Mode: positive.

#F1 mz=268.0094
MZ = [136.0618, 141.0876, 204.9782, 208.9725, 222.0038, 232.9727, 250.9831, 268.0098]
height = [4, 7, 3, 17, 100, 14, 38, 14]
Formula candidates: C11H10NO3S2+, score 0.76. Top candidate: [M+H]+ of C11H9NO3S2. Assuming C11H10NO3S2+: main product ions: 250.9831 C11H7O3S2+, 222.0038 C10H8NOS2+, 208.9725 C9H5O2S2+. Precursor loses NH3 to 250.9831, H2O + NH3 to 232.9727, CH2O2 to 222.0038. Retention 7.6 min.

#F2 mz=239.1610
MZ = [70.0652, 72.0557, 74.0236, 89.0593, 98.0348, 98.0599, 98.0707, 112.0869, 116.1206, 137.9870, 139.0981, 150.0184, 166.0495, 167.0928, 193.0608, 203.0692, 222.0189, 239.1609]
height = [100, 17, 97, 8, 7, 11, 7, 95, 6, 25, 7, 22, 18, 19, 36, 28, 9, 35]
Low-mass fragments fit 167.0928 C7H11N4O+, 139.0981 C6H11N4+, 112.0869 C5H10N3+, 98.0707 C4H8N3+, 98.0348 C3H4N3O+, 89.0593 C4H9O2+, 72.0557 C2H6N3+. Retention 7.6 min.

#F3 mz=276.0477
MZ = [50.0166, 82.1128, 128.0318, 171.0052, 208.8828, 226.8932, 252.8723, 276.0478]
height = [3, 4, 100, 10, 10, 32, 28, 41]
Tentatively 2-[(2S)-2-amino-2-carboxyethoxy]carbonylbenzoic acid, NC(COC(=O)c1ccccc1C(=O)O)C(=O)O (C11H11NO6, [M+Na]+). Class: Carboxylic acids and derivatives. Another ion of the same compound would help confirm this. Retention 7.6 min.
Peaks:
- 128.0318 = C3H7NNaO3+
- 276.0478 = C11H11NNaO6+ (precursor)

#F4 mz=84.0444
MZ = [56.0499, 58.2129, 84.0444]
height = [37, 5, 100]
Ion formula C4H6NO+; adduct and structure open. May be an in-source fragment. Retention 7.7 min.
Peaks:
- 56.0499 = C3H6N+ (CO lost)
- 84.0444 = C4H6NO+ (precursor)

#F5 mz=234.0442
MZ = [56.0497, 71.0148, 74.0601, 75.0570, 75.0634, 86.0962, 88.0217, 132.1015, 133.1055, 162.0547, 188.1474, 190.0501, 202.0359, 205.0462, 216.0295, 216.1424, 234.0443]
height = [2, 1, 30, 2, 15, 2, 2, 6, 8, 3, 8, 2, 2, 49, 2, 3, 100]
Low-mass fragments fit 74.0601 C3H8NO+. Retention 7.7 min.

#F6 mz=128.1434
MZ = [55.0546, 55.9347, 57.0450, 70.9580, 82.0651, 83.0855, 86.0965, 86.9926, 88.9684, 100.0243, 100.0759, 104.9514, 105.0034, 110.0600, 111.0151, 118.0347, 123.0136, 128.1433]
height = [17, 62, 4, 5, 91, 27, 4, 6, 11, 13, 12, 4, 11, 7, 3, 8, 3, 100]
Ion formula C8H18N+; adduct and structure open. Retention 7.8 min.

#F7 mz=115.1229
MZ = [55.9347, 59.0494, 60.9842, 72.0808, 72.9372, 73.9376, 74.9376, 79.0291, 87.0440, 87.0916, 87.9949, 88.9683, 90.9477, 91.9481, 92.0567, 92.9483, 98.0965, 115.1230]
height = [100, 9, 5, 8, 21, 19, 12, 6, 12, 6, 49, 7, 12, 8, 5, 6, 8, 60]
C6H15N2+; most likely C6H14N2 as [M+H]+. No structure assigned. Much of the strong signal is not assigned to this ion. Retention 7.8 min.

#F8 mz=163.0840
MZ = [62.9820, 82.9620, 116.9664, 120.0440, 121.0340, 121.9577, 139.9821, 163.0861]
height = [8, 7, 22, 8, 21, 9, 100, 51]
Reads as inorganic or metal-containing ion. A better scan would help confirm this. Retention 7.8 min.

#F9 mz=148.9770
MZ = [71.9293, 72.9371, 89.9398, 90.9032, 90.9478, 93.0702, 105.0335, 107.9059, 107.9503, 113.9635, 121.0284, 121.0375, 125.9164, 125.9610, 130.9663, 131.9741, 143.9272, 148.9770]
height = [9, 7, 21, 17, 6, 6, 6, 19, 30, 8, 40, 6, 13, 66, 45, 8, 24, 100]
Likely iron adduct ion: FeC2H7NO3+. Retention 7.8 min.

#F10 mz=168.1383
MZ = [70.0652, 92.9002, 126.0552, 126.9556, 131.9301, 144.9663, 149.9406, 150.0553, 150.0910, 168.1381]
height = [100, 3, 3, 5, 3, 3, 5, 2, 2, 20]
Tentative composition C10H18NO+. Another ion of the same compound would help confirm this. Retention 7.8 min.
Peaks:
- 70.0652 = C4H8N+ (C6H10O lost)
- 168.1381 = C10H18NO+ (precursor)

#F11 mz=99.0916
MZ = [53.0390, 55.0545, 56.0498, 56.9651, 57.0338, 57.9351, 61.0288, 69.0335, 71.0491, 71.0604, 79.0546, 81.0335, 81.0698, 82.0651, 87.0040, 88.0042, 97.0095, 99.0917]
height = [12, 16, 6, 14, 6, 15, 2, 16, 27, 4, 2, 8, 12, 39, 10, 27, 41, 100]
Ion formula C5H11N2+; adduct and structure open. May be an in-source fragment. Retention 7.8 min.

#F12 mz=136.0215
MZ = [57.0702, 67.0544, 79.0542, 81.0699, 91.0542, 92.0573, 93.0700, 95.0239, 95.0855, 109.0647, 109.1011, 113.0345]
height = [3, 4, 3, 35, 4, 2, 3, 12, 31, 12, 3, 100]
Unassigned. Retention 7.8 min.

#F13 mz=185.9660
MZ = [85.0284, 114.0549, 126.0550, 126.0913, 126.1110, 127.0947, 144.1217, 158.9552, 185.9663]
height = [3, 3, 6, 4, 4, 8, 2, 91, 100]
Precursor loses HCN to 158.9552. Retention 7.9 min.

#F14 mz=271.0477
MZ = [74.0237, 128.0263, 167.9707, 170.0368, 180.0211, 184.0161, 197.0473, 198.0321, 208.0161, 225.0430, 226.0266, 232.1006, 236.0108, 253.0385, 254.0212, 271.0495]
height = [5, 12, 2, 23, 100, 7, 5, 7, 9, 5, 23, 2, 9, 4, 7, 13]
C11H12ClN2O4+; most likely C11H11ClN2O4 as [M+H]+. No structure assigned. Retention 7.9 min.
Possible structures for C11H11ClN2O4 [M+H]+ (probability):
- NC(CC(=O)c1ccc(Cl)cc1NC=O)C(=O)O (in silico): 0.17
- NC(CC1(O)C(=O)Nc2cccc(Cl)c21)C(=O)O: 0.04
- something else: 0.79
Peaks:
- 74.0237 = C2H4NO2+
- 128.0263 = C6H7ClN+
- 170.0368 = C8H9ClNO+
- 180.0211 = C9H7ClNO+ (C2H5NO3 lost)
- 184.0161 = C8H7ClNO2+ (C3H5NO2 lost)
- 197.0473 = C9H10ClN2O+ (C2H2O3 lost)
- 198.0321 = C9H9ClNO2+ (C2H3NO2 lost)
- 208.0161 = C10H7ClNO2+ (CH5NO2 lost)
- 225.0430 = C10H10ClN2O2+ (CH2O2 lost)
- 226.0266 = C10H9ClNO3+ (CH3NO lost)
- 236.0108 = C11H7ClNO3+ (H2O + NH3 lost)
- 254.0212 = C11H9ClNO4+ (NH3 lost)
- 271.0495 = C11H12ClN2O4+ (precursor)

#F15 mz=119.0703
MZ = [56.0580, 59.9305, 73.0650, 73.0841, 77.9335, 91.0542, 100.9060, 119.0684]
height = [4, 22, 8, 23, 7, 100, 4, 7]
Tentative composition C5H11O3+. Another ion of the same compound would help confirm this. Much of the strong signal is not assigned to this ion. Retention 7.9 min.

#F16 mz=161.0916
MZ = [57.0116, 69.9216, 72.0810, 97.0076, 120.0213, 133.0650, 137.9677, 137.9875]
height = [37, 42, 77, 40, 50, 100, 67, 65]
Tentative composition C6H13N2O3+. A better scan would help confirm this. Retention 7.9 min.

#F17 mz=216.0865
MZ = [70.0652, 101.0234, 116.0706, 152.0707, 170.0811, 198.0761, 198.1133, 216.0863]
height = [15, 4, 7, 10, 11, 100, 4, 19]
[M+H]+ of C9H13NO5, probably Succinyl-L-proline, O=C(O)CCC(=O)N1CCCC1C(=O)O. Class: Carboxylic acids and derivatives. Retention 7.9 min.
Possible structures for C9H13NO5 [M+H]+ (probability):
- Succinyl-L-proline, O=C(O)CCC(=O)N1CCCC1C(=O)O: 0.76
- something else: 0.24
Peaks:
- 70.0652 = C4H8N+ pyrrolinium (proline/pyrrolidine immonium)
- 116.0706 = C5H10NO2+ from *N1CCCC1C(=O)O
- 152.0707 = C8H10NO2+ (CH2O2 + H2O lost)
- 170.0811 = C8H12NO3+ (CH2O2 lost)
- 198.0761 = C9H12NO4+ (H2O lost)
- 216.0863 = C9H14NO5+ (precursor)

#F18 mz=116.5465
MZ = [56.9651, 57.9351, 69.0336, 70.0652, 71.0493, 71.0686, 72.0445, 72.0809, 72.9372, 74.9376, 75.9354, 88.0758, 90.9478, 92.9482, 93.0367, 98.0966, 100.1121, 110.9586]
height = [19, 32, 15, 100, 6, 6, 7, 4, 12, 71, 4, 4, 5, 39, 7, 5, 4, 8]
No annotation. Retention 8.0 min.

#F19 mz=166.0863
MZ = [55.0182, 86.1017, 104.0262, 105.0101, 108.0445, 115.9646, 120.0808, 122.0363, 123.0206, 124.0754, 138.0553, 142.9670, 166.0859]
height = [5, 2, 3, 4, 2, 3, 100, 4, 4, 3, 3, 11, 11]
[M+H]+ of C9H11NO2, probably Phenylalanine, NC(Cc1ccccc1)C(=O)O. Class: Carboxylic acids and derivatives. Retention 8.0 min.
Possible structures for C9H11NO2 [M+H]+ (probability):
- Phenylalanine, NC(Cc1ccccc1)C(=O)O: 0.89
- something else: 0.11
Peaks:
- 55.0182 = C3H3O+
- 120.0808 = C8H10N+ phenylalanine immonium
- 166.0859 = C9H12NO2+ (precursor)

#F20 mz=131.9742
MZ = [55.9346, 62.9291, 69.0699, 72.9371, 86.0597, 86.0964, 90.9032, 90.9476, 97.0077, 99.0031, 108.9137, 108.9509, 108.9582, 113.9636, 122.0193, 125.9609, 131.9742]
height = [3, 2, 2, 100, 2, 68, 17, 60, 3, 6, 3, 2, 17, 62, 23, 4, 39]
Likely iron adduct ion: FeC2H6NO2+. Retention 8.0 min.

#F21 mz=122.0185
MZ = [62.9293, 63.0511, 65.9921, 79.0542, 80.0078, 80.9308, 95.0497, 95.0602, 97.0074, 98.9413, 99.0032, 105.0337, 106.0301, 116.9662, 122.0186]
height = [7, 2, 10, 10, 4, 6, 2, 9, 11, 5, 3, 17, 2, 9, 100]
Precursor loses C2H2O to 80.0078. Retention 8.0 min.

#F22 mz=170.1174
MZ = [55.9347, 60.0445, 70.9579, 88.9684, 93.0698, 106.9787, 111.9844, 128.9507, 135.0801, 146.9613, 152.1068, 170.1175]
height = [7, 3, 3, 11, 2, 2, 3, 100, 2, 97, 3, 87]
Ion formula C9H16NO2+; adduct and structure open. A better scan would help confirm this. Much of the strong signal is not assigned to this ion. Retention 8.0 min.

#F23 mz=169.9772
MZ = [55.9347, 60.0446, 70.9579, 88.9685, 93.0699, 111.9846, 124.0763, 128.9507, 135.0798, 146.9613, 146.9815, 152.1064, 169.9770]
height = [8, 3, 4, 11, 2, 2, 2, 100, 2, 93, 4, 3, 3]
Reads as inorganic or metal-containing ion. Retention 8.1 min.

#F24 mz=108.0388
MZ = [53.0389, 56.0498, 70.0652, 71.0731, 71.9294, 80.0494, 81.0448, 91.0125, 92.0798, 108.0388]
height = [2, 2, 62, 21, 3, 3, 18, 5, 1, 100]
Unknown. Retention 8.1 min.

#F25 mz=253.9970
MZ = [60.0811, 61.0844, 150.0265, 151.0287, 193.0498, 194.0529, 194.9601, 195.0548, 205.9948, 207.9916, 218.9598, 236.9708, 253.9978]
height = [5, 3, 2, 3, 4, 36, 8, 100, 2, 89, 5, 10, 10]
Precursor loses NH3 to 236.9708, CH2O2 to 207.9916. Retention 8.1 min.

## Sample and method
Organism: Homo sapiens
Material: serum (reference material SRM 909c)
Method: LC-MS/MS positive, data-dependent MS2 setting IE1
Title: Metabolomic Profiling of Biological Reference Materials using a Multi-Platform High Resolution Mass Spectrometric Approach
